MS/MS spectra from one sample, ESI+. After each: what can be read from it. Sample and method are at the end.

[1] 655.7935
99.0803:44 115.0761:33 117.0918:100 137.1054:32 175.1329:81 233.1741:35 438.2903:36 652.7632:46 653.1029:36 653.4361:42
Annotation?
By mass alone: 115.0761 C6H11O2+, 99.0803 C6H11O+. Retention time: 553 s.

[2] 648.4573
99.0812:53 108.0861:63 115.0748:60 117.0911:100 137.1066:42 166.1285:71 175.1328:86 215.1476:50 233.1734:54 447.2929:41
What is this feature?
By mass alone: 137.1066 C8H13N2+, 117.0911 C6H13O2+. Retention time: 555 s.

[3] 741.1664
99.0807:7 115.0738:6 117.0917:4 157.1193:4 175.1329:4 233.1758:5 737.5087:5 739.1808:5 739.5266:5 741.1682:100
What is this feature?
By mass alone: 117.0917 C6H13O2+, 99.0807 C6H11O+. Retention time: 555 s.

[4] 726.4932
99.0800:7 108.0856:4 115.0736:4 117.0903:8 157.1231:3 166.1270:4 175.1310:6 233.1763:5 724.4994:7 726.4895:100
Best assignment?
Unassigned. Retention time: 556 s.

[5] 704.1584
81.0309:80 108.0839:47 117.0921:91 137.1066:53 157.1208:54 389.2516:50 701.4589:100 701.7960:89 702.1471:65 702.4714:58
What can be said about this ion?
By mass alone: 137.1066 C8H13N2+. Retention time: 557 s.

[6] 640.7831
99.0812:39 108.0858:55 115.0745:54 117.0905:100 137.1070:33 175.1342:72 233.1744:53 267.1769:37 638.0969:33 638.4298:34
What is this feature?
By mass alone: 137.1070 C8H13N2+. Retention time: 557 s.

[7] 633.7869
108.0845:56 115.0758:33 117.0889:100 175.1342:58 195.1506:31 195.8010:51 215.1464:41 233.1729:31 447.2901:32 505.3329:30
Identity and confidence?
By mass alone: 115.0758 C6H11O2+. Retention time: 558 s.

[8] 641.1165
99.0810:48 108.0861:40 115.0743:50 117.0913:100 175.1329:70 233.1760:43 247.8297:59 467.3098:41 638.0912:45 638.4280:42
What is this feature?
By mass alone: 117.0913 C6H13O2+, 99.0810 C6H11O+. Retention time: 558 s.

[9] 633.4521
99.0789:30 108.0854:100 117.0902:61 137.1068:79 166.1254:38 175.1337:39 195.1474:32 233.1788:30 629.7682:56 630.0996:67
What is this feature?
By mass alone: 137.1068 C8H13N2+. Retention time: 558 s.

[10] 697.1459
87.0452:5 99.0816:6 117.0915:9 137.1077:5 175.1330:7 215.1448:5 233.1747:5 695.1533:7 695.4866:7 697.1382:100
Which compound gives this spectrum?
By mass alone: 137.1077 C8H13N2+, 117.0915 C6H13O2+. Retention time: 559 s.

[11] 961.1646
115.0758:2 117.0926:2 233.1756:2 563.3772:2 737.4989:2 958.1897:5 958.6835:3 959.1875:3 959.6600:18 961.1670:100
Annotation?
By mass alone: 115.0758 C6H11O2+. Retention time: 560 s.

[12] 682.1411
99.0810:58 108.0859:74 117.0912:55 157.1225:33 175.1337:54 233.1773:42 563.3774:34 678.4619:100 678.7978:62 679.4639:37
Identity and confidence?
By mass alone: 157.1225 C9H17O2+, 117.0912 C6H13O2+, 99.0810 C6H11O+. Retention time: 560 s.

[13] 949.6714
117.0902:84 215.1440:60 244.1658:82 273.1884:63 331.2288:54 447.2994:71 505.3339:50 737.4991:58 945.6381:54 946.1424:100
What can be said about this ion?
Not annotated. Retention time: 560 s.

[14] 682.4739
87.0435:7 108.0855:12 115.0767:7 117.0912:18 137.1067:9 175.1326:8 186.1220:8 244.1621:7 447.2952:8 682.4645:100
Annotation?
By mass alone: 137.1067 C8H13N2+, 117.0912 C6H13O2+, 87.0435 C4H7O2+. Retention time: 563 s.

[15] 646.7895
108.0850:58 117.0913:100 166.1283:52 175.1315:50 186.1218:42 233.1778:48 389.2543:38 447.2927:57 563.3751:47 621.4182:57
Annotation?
By mass alone: 117.0913 C6H13O2+. Retention time: 563 s.

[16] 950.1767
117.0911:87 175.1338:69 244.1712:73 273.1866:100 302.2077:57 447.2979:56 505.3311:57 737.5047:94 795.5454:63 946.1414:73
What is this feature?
By mass alone: 117.0911 C6H13O2+. Retention time: 563 s.

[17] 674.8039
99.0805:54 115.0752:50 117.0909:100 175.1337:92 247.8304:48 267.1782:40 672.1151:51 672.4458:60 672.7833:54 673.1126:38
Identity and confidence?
By mass alone: 117.0909 C6H13O2+, 115.0752 C6H11O2+, 99.0805 C6H11O+. Retention time: 564 s.

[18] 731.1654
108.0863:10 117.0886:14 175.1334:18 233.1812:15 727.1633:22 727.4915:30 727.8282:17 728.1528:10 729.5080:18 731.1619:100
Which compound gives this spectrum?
No confident match or formula. Retention time: 565 s.

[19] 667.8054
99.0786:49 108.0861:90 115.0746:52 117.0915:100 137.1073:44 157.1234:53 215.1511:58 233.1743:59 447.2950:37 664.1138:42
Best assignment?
By mass alone: 137.1073 C8H13N2+, 117.0915 C6H13O2+. Retention time: 565 s.

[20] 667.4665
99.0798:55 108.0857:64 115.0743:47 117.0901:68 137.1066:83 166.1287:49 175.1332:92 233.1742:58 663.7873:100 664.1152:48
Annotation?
By mass alone: 137.1066 C8H13N2+. Retention time: 566 s.

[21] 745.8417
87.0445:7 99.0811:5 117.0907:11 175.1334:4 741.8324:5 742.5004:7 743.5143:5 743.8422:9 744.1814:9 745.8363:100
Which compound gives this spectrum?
By mass alone: 99.0811 C6H11O+, 87.0445 C4H7O2+. Retention time: 566 s.

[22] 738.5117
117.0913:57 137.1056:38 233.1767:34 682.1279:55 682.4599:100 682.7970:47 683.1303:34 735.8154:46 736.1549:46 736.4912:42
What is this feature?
By mass alone: 117.0913 C6H13O2+. Retention time: 567 s.

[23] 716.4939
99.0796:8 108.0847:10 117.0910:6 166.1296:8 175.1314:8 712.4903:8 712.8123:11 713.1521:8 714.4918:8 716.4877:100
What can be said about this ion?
By mass alone: 117.0910 C6H13O2+. Retention time: 570 s.

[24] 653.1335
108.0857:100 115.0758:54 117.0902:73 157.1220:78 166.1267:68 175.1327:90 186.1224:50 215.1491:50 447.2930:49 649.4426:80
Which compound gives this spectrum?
By mass alone: 115.0758 C6H11O2+. Retention time: 570 s.

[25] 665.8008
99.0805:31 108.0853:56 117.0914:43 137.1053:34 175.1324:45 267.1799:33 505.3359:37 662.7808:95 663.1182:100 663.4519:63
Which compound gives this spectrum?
By mass alone: 117.0914 C6H13O2+, 99.0805 C6H11O+. Retention time: 571 s.

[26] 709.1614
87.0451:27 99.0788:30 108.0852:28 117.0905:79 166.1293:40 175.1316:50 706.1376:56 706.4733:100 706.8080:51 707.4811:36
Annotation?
No annotation. Retention time: 571 s.

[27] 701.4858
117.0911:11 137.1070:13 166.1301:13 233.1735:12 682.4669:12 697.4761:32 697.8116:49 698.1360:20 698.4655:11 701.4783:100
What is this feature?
By mass alone: 137.1070 C8H13N2+, 117.0911 C6H13O2+. Retention time: 572 s.

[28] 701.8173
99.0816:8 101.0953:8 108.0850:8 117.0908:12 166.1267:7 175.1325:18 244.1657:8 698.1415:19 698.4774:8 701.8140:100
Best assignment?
By mass alone: 117.0908 C6H13O2+. Retention time: 573 s.

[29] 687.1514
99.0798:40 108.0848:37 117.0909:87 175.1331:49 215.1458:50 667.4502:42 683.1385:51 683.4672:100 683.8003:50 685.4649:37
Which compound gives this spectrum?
By mass alone: 117.0909 C6H13O2+. Retention time: 577 s.

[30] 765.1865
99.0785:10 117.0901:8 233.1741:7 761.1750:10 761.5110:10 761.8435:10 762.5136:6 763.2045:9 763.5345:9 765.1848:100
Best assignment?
Tentative composition C32H38NaO20+. This scan alone may not settle the call. Retention time: 577 s.

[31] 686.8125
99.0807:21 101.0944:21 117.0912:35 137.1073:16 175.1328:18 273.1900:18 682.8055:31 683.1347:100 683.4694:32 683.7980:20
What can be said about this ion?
By mass alone: 137.1073 C8H13N2+, 117.0912 C6H13O2+, 99.0807 C6H11O+. Retention time: 577 s.

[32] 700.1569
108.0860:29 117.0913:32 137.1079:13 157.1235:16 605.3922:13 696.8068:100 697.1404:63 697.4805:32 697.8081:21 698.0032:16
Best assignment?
By mass alone: 137.1079 C8H13N2+, 117.0913 C6H13O2+. Retention time: 578 s.

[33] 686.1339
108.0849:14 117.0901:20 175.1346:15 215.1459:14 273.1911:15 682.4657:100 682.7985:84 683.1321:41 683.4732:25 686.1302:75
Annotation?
Unknown. Retention time: 580 s.

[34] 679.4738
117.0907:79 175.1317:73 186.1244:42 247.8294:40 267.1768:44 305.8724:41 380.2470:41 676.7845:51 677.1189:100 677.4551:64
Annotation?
Not annotated. Retention time: 581 s.
